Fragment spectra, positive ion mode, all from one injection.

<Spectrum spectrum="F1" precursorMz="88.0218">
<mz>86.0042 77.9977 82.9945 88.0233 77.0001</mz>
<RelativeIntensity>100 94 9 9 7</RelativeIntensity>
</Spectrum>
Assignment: Ion formula C3H6NS+; adduct and structure open. A better scan would help confirm this. Eluted at 14.9 min.

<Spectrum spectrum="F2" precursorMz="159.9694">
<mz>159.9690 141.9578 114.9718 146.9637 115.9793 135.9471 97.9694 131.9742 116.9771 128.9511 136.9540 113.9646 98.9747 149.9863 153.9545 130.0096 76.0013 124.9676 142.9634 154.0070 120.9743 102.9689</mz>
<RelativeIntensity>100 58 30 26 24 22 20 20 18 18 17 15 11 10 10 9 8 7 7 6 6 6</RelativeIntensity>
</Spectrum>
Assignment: Likely inorganic or metal-containing ion. Confidence 0.80. Eluted at 14.9 min.

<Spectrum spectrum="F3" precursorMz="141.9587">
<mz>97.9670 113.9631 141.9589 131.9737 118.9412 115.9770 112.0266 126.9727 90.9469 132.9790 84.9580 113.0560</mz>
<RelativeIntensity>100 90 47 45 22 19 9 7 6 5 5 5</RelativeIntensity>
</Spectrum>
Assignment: Likely inorganic or metal-containing ion. Confidence 0.80. Eluted at 14.9 min.

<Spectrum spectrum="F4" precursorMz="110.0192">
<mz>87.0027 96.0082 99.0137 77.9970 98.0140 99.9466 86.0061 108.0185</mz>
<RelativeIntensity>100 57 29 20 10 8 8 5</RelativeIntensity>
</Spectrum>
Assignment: Likely magnesium adduct ion: MgC2H7O2Na+. Confidence 0.81. Eluted at 14.9 min.

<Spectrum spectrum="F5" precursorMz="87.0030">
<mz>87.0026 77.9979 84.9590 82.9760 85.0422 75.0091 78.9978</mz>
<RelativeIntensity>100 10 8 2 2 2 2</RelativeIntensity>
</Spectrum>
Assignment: Likely inorganic or metal-containing ion. A better scan would help confirm this. Confidence 0.78. Eluted at 15.0 min.

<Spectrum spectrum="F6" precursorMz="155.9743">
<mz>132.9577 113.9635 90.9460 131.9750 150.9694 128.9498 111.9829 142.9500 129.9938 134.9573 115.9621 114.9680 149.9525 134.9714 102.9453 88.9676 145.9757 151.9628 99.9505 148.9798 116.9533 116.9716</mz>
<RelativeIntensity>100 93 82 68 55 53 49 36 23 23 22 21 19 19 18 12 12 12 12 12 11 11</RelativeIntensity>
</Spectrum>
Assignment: Likely inorganic or metal-containing ion. Confidence 0.65. Eluted at 15.0 min.

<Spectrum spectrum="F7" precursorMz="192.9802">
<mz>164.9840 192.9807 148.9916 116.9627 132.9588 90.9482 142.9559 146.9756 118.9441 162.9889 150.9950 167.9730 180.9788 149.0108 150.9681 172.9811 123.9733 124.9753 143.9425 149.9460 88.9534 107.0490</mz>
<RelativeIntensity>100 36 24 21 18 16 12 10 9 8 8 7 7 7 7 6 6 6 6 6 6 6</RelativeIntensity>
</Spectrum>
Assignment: Likely inorganic or metal-containing ion. Confidence 0.65. Eluted at 15.0 min.

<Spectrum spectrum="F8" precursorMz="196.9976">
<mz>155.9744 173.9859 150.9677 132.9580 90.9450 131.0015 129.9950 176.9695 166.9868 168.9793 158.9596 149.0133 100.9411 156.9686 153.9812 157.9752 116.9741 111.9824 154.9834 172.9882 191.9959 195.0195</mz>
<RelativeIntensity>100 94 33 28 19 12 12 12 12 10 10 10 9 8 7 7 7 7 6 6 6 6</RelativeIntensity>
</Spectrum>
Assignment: Likely inorganic or metal-containing ion. Confidence 0.80. Eluted at 15.0 min.

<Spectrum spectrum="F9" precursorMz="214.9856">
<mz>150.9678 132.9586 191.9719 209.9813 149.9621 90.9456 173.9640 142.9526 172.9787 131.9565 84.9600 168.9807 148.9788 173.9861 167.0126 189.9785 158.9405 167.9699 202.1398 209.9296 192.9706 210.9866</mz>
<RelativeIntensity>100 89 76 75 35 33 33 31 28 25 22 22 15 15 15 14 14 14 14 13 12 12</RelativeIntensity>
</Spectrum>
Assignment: Likely inorganic or metal-containing ion. Confidence 0.80. Eluted at 15.0 min.

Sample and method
Organism or sample type: Mus musculus
Acquired on: maXis
Preparation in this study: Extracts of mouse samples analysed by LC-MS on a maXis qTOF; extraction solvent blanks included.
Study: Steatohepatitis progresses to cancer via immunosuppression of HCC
